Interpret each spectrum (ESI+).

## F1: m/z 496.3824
89.0597	100% [C4H9O2+]
133.0858	57% [C6H13O3+]
85.1013	32% [C6H13+]
283.1744	29% [C12H27O7+]
451.3643	24% [C24H51O7+]
177.1129	22% [C8H17O4+]
97.1013	7% [C7H13+]
284.1787	6%
371.1622	6%
496.3853	6% [C25H54NO8+ precursor]
87.0439	6% [C4H7O2+]
134.0894	5%
447.3492	5%
117.0543	4% [C5H9O3+]
257.2467	4% [C16H33O2+]
97.8928	3%
452.3671	3%
150.1085	3%
Result: Ion C25H54NO8+, likely [M+NH4]+ of C25H50O8; structure open. Eluted at 11.1 min.
Possible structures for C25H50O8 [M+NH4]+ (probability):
0.16 CCCCCCCCCCCCOCCOCCOCCOCCOCCOCCOC=O (in silico)
0.84 none of these

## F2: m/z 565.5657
282.2780	100% [C18H36NO+]
310.3089	91% [C20H40NO+]
226.9516	38%
281.2945	30% [C18H37N2+]
309.3258	28% [C20H41N2+]
311.3130	24%
299.3049	22% [C18H39N2O+]
158.9642	22%
283.2819	22%
90.9767	18%
327.3365	18% [C20H43N2O+]
565.5649	12% [C36H73N2O2+ precursor]
300.3080	5%
328.3401	4%
362.9262	3%
89.0598	2%
294.9369	1%
Result: Likely N-[2-(hexadecanoylamino)ethyl]octadecanamide, CCCCCCCCCCCCCCCCCC(=O)NCCNC(=O)CCCCCCCCCCCCCCC or a close isomer (C36H72N2O2, [M+H]+). Eluted at 11.1 min.
Possible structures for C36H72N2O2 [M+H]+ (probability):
0.72 N-[2-(hexadecanoylamino)ethyl]octadecanamide, CCCCCCCCCCCCCCCCCC(=O)NCCNC(=O)CCCCCCCCCCCCCCC
0.28 none of these

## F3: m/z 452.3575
89.0598	100% [C4H9O2+]
133.0858	63% [C6H13O3+]
371.1628	48%
239.1489	34% [C10H23O6+]
407.3362	25% [C22H47O6+]
85.1013	24% [C6H13+]
385.2690	21%
90.9766	18%
80.9480	17%
385.1781	11%
177.1122	10% [C8H17O4+]
408.3399	9%
447.3462	9%
151.0962	5% [C6H15O4+]
257.2465	4% [C16H33O2+]
158.9640	4%
101.0710	4%
162.9971	3%
Result: Ion C23H50NO7+, likely [M+NH4]+ of C23H46O7; structure open. Likely class: Carboxylic acids and derivatives. Eluted at 11.1 min.
Possible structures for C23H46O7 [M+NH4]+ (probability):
0.08 C=CCCCCCCCCCOCCOCCOCCOCCOCCOCCO
0.08 CCCCCCCCCCCCOCCOCCOCCOCCOCCOC=O (in silico)
0.84 none of these

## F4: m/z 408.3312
89.0598	100%
195.1227	69% [C8H19O5+]
133.0859	52%
363.3104	45% [C20H43O5+]
85.1013	22% [C6H13+]
172.1151	15%
364.3142	14%
177.1120	14%
116.0528	9%
196.1259	8%
151.0963	8% [C6H15O4+]
107.0703	7% [C4H11O3+]
90.0631	5%
97.1012	5% [C7H13+]
156.1384	5% [C9H18NO+]
367.2386	4%
408.3278	2% [C21H46NO6+ precursor]
99.1170	2%
Result: [M+NH4]+ of C21H42O6; a weak lead is 2-[2-[2-(2-dodecoxyethoxy)ethoxy]ethoxy]ethyl formate, CCCCCCCCCCCCOCCOCCOCCOCCOC=O or something close to it. Likely class: Carboxylic acids and derivatives. Eluted at 11.1 min.
Possible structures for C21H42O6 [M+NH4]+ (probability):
0.55 2-[2-[2-(2-dodecoxyethoxy)ethoxy]ethoxy]ethyl formate, CCCCCCCCCCCCOCCOCCOCCOCCOC=O
0.45 none of these

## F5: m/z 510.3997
89.0597	100% [C4H9O2+]
133.0858	67% [C6H13O3+]
283.1745	48% [C12H27O7+]
177.1119	27% [C8H17O4+]
85.1013	25% [C6H13+]
465.3773	16% [C25H53O7+]
87.0441	13% [C4H7O2+]
510.4009	12% [C26H56NO8+ precursor]
205.1079	6% [C9H17O5+]
284.1786	6%
466.3845	6%
447.3469	6%
134.0888	6%
195.1224	6% [C8H19O5+]
239.1489	5% [C10H23O6+]
90.0630	5%
311.1700	5% [C13H27O8+]
271.2637	3%
Result: Ion C26H56NO8+, likely [M+NH4]+ of C26H52O8; structure open. Eluted at 11.2 min.

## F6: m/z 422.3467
195.1227	100% [C8H19O5+]
89.0598	87%
133.0859	48%
85.1013	29% [C6H13+]
377.3260	20% [C21H45O5+]
156.1383	18% [C9H18NO+]
90.9767	18%
223.1175	16% [C9H19O6+]
82.9450	15%
196.1261	13%
177.1121	11%
218.9201	9%
151.0965	8% [C6H15O4+]
158.9642	7%
205.1069	7% [C9H17O5+]
226.9511	7%
107.0702	7% [C4H11O3+]
378.3296	6%
Result: Ion C22H48NO6+, likely [M+NH4]+ of C22H44O6; structure open. Likely class: Carboxylic acids and derivatives. Eluted at 11.2 min.
Possible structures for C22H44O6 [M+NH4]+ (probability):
0.08 CCCCCCCCCCCCCOCCOCCOCCOCCOC=O (in silico)
0.04 CCCCCCCCCCC=COCCOCCOCCOCCOCCO (in silico)
0.88 none of these

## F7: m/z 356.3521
338.3414	100% [C22H44NO+]
339.3450	33%
97.1012	30% [C7H13+]
321.3150	29% [C22H41O+]
83.0857	27% [C6H11+]
95.0856	21% [C7H11+]
303.3031	21% [C22H39+]
81.0701	18% [C6H9+]
111.1167	17% [C8H15+]
135.1168	17% [C10H15+]
109.1012	16% [C8H13+]
114.0916	15% [C6H12NO+]
121.1014	14% [C9H13+]
100.0758	13% [C5H10NO+]
149.1329	10% [C11H17+]
322.3178	10%
97.0650	10% [C6H9O+]
123.1170	10% [C9H15+]
Result: Ion C22H46NO2+, likely [M+H]+ of C22H45NO2; structure open. Eluted at 11.2 min.

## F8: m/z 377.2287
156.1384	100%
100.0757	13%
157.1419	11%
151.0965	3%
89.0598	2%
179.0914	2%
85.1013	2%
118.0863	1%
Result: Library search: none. Tentative formulas, best first: C17H33N2O7+ (86% of fragment height). Eluted at 11.2 min.

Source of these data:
Mass spectrometer: Q Exactive
Sample: method: positive mode; run type: blank
Title: Marine DOM Hawaii K-Bay Survey
MassIVE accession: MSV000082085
